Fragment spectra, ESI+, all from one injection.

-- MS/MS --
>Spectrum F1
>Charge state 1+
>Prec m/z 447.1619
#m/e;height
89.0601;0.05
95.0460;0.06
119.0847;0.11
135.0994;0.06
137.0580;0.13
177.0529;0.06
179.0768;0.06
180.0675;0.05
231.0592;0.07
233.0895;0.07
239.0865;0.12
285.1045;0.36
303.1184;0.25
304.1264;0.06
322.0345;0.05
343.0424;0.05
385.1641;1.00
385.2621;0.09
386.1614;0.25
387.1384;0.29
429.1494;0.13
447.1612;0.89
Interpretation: Composition C21H28NaO9+; not identified further. A better scan would help confirm this. Elutes at 3.4 min.

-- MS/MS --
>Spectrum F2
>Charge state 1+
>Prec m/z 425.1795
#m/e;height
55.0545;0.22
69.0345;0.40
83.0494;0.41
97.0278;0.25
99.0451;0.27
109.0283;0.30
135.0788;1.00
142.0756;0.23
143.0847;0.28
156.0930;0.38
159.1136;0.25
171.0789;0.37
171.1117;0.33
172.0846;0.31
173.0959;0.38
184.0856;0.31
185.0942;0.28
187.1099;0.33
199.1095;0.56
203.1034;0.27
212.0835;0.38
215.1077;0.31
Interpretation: Fragments with one fitting formula: 143.0847 C11H11+, 83.0494 C5H7O+, 55.0545 C4H7+. Elutes at 3.3 min.

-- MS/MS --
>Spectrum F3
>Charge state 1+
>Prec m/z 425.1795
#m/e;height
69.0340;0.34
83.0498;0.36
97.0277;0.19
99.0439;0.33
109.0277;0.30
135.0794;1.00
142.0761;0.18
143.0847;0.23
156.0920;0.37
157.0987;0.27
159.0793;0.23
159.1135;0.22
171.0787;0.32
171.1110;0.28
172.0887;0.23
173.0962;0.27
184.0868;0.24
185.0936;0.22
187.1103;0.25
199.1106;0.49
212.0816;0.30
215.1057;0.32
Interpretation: [M+H]+ of C21H28O9; a weak lead is CC(C=CC1(O)C(C)=CC(=O)CC1(C)COC(=O)CC(C)(O)CC(=O)O)=CC(=O)O or something close to it. Elutes at 3.4 min.
Structure candidates for C21H28O9 [M+H]+, most likely first: CC(C=CC1(O)C(C)=CC(=O)CC1(C)COC(=O)CC(C)(O)CC(=O)O)=CC(=O)O, p=0.43 | CC(C=CC1(O)C(C)=CC(=O)CC1(C)CO)=CC(=O)OC(C)(CC(=O)O)CC(=O)O, p=0.10 | not listed, p=0.47
Peaks: 215.1057 C14H15O2+ | 212.0816 C14H12O2+• | 199.1106 C14H15O+ | 187.1103 C13H15O+ | 184.0868 C13H12O+• | 173.0962 C12H13O+ | 172.0887 C12H12O+• | 171.0787 C12H11O+ | 159.0793 C11H11O+ | 156.0920 C12H12+• | 143.0847 C11H11+ | 142.0761 C11H10+• | 135.0794 C9H11O+ | 109.0277 C6H5O2+ | 99.0439 C5H7O2+ | 97.0277 C5H5O2+ | 83.0498 C5H7O+ | 69.0340 C4H5O+

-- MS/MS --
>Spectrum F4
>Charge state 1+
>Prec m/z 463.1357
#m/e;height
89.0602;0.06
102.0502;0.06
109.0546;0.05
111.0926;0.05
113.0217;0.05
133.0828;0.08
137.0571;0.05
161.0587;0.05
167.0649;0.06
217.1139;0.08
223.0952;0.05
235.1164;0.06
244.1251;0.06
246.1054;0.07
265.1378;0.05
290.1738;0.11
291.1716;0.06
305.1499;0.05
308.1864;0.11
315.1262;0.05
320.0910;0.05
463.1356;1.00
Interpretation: Ion formula probably C21H28KO9+. This ion alone may not settle the call. Elutes at 3.5 min.

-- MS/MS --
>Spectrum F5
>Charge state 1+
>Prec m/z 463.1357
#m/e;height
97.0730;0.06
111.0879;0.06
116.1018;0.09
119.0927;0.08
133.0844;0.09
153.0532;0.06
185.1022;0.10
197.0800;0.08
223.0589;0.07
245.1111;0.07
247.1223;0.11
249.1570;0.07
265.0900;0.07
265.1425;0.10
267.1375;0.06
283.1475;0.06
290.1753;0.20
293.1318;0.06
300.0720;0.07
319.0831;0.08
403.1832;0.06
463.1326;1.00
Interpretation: Ion formula probably C21H28KO9+. This ion alone may not settle the call. Elutes at 3.5 min.

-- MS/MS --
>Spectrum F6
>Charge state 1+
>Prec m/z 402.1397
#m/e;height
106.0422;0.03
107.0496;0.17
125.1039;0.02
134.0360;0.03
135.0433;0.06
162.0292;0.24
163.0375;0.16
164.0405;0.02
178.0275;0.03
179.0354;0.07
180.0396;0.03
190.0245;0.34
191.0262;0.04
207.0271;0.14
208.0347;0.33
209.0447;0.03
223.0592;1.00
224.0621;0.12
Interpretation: [M+NH4]+ of C17H20O10; probably COc1cc2ccc(=O)oc2c(OC2OC(CO)C(O)C(O)C2O)c1OC or a near isomer. Likely class: Coumarins and derivatives. Elutes at 3.2 min.
Structure candidates for C17H20O10 [M+NH4]+, most likely first: Calycanthoside, COc1cc2ccc(=O)oc2c(OC)c1OC1OC(CO)C(O)C(O)C1O, p=0.30 | COc1cc2ccc(=O)oc2c(OC2OC(CO)C(O)C(O)C2O)c1OC, p=0.11 | not listed, p=0.59
Peaks: 223.0592 C11H11O5+ (loss of C6H13NO5) | 208.0347 C10H8O5+• | 207.0271 C10H7O5+ (loss of C7H17NO5) | 190.0245 C10H6O4+• | 163.0375 C9H7O3+ | 162.0292 C9H6O3+• | 135.0433 C8H7O2+ | 107.0496 C7H7O+

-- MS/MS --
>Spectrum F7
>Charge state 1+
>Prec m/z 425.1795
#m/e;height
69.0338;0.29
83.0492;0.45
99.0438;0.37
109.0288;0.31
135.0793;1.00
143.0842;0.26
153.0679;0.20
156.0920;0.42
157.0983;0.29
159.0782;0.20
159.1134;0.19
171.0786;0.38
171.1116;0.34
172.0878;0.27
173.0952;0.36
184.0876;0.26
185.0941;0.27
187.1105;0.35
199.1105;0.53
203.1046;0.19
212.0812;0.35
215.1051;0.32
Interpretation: [M+H]+ of C21H28O9; a weak lead is CC(C=CC1(O)C(C)=CC(=O)CC1(C)COC(=O)CC(C)(O)CC(=O)O)=CC(=O)O or something close to it. Likely class: Prenol lipids. Elutes at 3.5 min.
Structure candidates for C21H28O9 [M+H]+, most likely first: CC(C=CC1(O)C(C)=CC(=O)CC1(C)COC(=O)CC(C)(O)CC(=O)O)=CC(=O)O, p=0.43 | CC(C=CC1(O)C(C)=CC(=O)CC1(C)CO)=CC(=O)OC(C)(CC(=O)O)CC(=O)O, p=0.10 | not listed, p=0.47
Peaks: 215.1051 C14H15O2+ | 212.0812 C14H12O2+• | 203.1046 C13H15O2+ | 199.1105 C14H15O+ | 187.1105 C13H15O+ | 185.0941 C13H13O+ | 184.0876 C13H12O+• | 173.0952 C12H13O+ | 172.0878 C12H12O+• | 171.0786 C12H11O+ | 156.0920 C12H12+• | 153.0679 C12H9+ | 143.0842 C11H11+ | 135.0793 C9H11O+ | 109.0288 C6H5O2+ | 99.0438 C5H7O2+ | 83.0492 C5H7O+ | 69.0338 C4H5O+

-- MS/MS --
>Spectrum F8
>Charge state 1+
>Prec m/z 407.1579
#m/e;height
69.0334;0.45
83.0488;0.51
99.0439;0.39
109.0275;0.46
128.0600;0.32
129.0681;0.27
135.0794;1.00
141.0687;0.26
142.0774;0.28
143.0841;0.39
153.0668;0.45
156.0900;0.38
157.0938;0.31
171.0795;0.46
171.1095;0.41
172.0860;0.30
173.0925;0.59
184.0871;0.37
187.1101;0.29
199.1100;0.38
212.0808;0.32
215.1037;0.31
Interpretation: No confident match or formula. Elutes at 3.3 min.

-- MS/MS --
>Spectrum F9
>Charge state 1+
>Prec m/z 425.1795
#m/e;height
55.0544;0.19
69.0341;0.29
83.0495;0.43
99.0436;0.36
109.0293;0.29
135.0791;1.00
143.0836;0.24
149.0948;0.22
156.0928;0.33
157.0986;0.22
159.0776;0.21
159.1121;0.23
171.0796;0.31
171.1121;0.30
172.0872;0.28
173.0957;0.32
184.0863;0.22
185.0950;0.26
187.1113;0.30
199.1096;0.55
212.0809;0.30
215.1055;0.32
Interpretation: [M+H]+ of C21H28O9; a weak lead is CC(C=CC1(O)C(C)=CC(=O)CC1(C)COC(=O)CC(C)(O)CC(=O)O)=CC(=O)O or something close to it. Likely class: Prenol lipids. Elutes at 3.3 min.
Structure candidates for C21H28O9 [M+H]+, most likely first: CC(C=CC1(O)C(C)=CC(=O)CC1(C)COC(=O)CC(C)(O)CC(=O)O)=CC(=O)O, p=0.43 | CC(C=CC1(O)C(C)=CC(=O)CC1(C)CO)=CC(=O)OC(C)(CC(=O)O)CC(=O)O, p=0.10 | not listed, p=0.47
Peaks: 215.1055 C14H15O2+ | 212.0809 C14H12O2+• | 199.1096 C14H15O+ | 187.1113 C13H15O+ | 185.0950 C13H13O+ | 184.0863 C13H12O+• | 173.0957 C12H13O+ | 172.0872 C12H12O+• | 171.0796 C12H11O+ | 156.0928 C12H12+• | 149.0948 C10H13O+ | 143.0836 C11H11+ | 135.0791 C9H11O+ | 99.0436 C5H7O2+ | 83.0495 C5H7O+ | 69.0341 C4H5O+ | 55.0544 C4H7+

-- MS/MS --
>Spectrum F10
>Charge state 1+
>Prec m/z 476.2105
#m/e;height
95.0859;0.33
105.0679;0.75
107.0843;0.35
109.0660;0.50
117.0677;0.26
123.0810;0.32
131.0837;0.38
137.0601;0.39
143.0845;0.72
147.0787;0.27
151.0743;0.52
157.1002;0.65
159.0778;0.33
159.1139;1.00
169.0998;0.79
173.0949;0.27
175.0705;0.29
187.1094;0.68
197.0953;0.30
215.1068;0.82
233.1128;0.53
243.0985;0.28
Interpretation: C21H34NO11+; most likely C21H30O11 as [M+NH4]+. No structure assigned. A better scan would help confirm this. Elutes at 3.4 min.
Peaks: 243.0985 C15H15O3+ | 215.1068 C14H15O2+ | 197.0953 C14H13O+ | 187.1094 C13H15O+ | 173.0949 C12H13O+ | 169.0998 C13H13+ | 157.1002 C12H13+ | 151.0743 C9H11O2+ | 147.0787 C10H11O+ | 143.0845 C11H11+ | 137.0601 C8H9O2+ | 131.0837 C10H11+ | 123.0810 C8H11O+ | 107.0843 C8H11+ | 95.0859 C7H11+

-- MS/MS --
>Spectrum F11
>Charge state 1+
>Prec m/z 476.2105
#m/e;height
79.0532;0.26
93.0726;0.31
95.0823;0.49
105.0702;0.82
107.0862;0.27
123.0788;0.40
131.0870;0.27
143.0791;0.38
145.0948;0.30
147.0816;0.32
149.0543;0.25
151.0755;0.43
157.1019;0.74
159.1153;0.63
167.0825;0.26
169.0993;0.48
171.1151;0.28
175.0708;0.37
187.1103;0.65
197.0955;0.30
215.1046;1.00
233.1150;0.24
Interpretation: C21H34NO11+; most likely C21H30O11 as [M+NH4]+. No structure assigned. A better scan would help confirm this. Elutes at 3.5 min.
Peaks: 233.1150 C14H17O3+ | 215.1046 C14H15O2+ | 197.0955 C14H13O+ | 187.1103 C13H15O+ | 171.1151 C13H15+ | 169.0993 C13H13+ | 159.1153 C12H15+ | 151.0755 C9H11O2+ | 123.0788 C8H11O+ | 107.0862 C8H11+ | 105.0702 C8H9+ | 79.0532 C6H7+

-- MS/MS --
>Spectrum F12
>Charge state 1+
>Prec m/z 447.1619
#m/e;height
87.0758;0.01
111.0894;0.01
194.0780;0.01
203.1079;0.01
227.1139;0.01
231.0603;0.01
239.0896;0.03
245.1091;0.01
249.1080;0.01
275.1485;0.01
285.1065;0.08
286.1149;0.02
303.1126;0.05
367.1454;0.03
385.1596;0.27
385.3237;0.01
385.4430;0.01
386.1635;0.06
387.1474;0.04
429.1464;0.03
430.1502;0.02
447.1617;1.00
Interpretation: C21H28NaO9+; most likely C21H28O9 as [M+Na]+. No structure assigned. Likely class: Prenol lipids. This ion alone may not settle the call. Elutes at 3.4 min.
Peaks: 447.1617 precursor | 385.1596 C20H26NaO6+ (loss of CH2O3) | 285.1065 C15H18NaO4+ (loss of C6H10O5) | 249.1080 C12H18NaO4+ (loss of C9H10O5) | 231.0603 C11H12NaO4+

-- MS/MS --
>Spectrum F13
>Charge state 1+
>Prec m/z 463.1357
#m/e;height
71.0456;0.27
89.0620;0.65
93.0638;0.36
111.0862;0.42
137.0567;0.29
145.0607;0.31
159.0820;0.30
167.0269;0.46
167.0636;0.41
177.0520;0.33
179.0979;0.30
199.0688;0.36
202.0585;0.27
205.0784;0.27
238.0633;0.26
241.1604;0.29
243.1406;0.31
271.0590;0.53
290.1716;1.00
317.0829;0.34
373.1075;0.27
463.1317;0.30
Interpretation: Ion formula probably C21H28KO9+. This ion alone may not settle the call. Much of the strong signal is not assigned to this ion. Elutes at 3.5 min.

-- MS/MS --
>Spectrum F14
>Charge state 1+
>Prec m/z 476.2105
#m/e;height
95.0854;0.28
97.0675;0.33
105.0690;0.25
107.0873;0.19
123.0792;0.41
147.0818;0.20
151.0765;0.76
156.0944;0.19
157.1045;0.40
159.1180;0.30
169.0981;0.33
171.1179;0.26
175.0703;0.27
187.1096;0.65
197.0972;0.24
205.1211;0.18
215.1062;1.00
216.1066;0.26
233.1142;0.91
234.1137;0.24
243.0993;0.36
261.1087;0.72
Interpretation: Composition C21H34NO11+; not identified further. A better scan would help confirm this. Elutes at 3.5 min.

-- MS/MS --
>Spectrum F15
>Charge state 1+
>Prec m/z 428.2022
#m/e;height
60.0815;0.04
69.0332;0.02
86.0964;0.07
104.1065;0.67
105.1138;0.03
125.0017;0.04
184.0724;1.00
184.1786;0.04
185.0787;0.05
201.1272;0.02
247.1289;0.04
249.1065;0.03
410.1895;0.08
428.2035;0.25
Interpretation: Probably LPC 9:1;O2, C17H34NO9P, as [M+H]+. Elutes at 3.2 min.
Peaks: 428.2035 precursor | 410.1895 C17H33NO8P+ (loss of H2O) | 184.0724 C5H15NO4P+ | 104.1065 C5H14NO+ | 86.0964 C5H12N+

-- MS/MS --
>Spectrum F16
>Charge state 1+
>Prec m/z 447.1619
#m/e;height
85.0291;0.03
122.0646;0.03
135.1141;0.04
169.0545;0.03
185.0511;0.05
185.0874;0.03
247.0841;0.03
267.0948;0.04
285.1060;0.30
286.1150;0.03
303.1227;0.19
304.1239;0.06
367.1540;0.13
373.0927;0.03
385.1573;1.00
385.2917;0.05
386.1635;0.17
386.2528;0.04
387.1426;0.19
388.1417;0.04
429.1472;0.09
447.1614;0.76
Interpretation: C21H28NaO9+; most likely C21H28O9 as [M+Na]+. No structure assigned. This ion alone may not settle the call. Elutes at 3.4 min.
Peaks: 447.1614 precursor | 429.1472 C21H26NaO8+ (loss of H2O) | 385.1573 C20H26NaO6+ (loss of CH2O3) | 303.1227 C17H19O5+ (loss of C4H9NaO4)

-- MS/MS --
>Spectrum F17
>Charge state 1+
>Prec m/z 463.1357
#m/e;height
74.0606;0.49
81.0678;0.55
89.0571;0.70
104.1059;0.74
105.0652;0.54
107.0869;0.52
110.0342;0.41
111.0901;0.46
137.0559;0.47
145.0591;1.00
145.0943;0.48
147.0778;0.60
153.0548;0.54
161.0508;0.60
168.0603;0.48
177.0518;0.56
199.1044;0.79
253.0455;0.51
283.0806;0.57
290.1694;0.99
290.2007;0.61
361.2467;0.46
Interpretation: Ion formula probably C21H28KO9+. This ion alone may not settle the call. Much of the strong signal is not assigned to this ion. Elutes at 3.5 min.

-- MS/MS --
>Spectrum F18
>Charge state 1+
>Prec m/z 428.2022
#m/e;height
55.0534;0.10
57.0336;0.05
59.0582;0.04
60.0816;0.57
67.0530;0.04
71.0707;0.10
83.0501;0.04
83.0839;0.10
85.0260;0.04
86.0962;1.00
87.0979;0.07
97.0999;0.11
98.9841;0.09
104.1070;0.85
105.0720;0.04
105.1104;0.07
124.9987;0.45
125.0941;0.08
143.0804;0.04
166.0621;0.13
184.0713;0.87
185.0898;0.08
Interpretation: Probably LPC 9:1;O2, C17H34NO9P, as [M+H]+. Elutes at 3.2 min.
Peaks: 184.0713 C5H15NO4P+ | 166.0621 C5H13NO3P+ | 124.9987 C2H6O4P+ | 104.1070 C5H14NO+ | 98.9841 H4O4P+ | 97.0999 C7H13+ | 86.0962 C5H12N+ | 83.0839 C6H11+ | 67.0530 C5H7+ | 60.0816 C3H10N+ | 57.0336 C3H5O+ | 55.0534 C4H7+

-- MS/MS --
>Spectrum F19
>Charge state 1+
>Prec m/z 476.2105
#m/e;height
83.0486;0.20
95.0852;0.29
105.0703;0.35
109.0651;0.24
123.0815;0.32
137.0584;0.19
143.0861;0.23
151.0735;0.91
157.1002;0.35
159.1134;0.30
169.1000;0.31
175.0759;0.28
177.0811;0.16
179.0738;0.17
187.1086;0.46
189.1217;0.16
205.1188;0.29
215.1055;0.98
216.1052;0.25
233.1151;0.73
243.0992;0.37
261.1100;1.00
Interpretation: Composition C21H34NO11+; not identified further. A better scan would help confirm this. Elutes at 3.4 min.
Peaks: 261.1100 C15H17O4+ | 243.0992 C15H15O3+ | 233.1151 C14H17O3+ | 215.1055 C14H15O2+ | 169.1000 C13H13+ | 157.1002 C12H13+ | 151.0735 C9H11O2+ | 143.0861 C11H11+ | 137.0584 C8H9O2+ | 109.0651 C7H9O+ | 105.0703 C8H9+ | 95.0852 C7H11+ | 83.0486 C5H7O+

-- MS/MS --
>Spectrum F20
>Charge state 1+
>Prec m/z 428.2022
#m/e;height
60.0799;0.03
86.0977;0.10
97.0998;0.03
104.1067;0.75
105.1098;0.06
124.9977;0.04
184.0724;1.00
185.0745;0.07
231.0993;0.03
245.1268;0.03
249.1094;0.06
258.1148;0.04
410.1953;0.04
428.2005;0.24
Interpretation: Probably LPC 9:1;O2, C17H34NO9P, as [M+H]+. Elutes at 3.3 min.
Peaks: 428.2005 precursor | 249.1094 C14H17O4+ (loss of C3H18NO5P) | 184.0724 C5H15NO4P+ | 104.1067 C5H14NO+

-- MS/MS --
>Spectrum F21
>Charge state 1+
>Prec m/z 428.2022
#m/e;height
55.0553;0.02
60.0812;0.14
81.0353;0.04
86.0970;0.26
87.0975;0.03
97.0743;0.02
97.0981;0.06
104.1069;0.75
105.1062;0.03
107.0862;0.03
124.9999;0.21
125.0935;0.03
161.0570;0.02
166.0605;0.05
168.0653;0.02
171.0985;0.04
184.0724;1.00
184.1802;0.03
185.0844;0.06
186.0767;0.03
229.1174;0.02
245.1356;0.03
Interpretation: Probably LPC 9:1;O2, C17H34NO9P, as [M+H]+. Elutes at 3.2 min.
Peaks: 184.0724 C5H15NO4P+ | 124.9999 C2H6O4P+ | 104.1069 C5H14NO+ | 86.0970 C5H12N+ | 60.0812 C3H10N+

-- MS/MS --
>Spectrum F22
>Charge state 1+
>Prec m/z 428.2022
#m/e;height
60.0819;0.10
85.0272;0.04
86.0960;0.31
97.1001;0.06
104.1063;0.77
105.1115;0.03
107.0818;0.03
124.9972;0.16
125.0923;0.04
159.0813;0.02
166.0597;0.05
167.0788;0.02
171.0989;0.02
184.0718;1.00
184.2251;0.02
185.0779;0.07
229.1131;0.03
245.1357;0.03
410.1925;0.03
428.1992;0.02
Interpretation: Probably LPC 9:1;O2, C17H34NO9P, as [M+H]+. Elutes at 3.3 min.
Peaks: 428.1992 precursor | 184.0718 C5H15NO4P+ | 104.1063 C5H14NO+ | 97.1001 C7H13+ | 86.0960 C5H12N+ | 85.0272 C4H5O2+

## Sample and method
Organism: Sarcandra hainanensis
MS platform: 6520B Q-TOF LC/MS
Material: plant extract
Study: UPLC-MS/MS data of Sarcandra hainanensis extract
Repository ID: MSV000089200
